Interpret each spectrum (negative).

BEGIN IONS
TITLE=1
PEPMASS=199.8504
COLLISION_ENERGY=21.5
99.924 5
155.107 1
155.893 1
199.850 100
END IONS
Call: Reads as inorganic or metal-containing ion. A better scan would help confirm this. Observed at 40.0 min.

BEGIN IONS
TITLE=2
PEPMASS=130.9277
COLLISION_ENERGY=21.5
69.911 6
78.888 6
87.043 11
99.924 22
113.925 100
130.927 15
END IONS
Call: Reads as inorganic or metal-containing ion. Observed at 40.1 min.

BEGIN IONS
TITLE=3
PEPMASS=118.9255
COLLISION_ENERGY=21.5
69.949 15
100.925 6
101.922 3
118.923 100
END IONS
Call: Reads as inorganic or metal-containing ion. A better scan would help confirm this. The spectrum may be mixed. Observed at 40.1 min.

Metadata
Source: Solanum lycopersicum
Instrument: Thermo Q Exactive Plus Orbitrap
Preparation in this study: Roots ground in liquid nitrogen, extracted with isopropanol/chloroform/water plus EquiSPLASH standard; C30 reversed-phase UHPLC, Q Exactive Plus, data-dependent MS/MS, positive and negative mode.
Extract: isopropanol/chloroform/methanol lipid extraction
Material: roots
Method: C30 reversed phase, negative mode
Strain: Moneymaker
Treatment: hypoxia (48 h waterlogging)
Project: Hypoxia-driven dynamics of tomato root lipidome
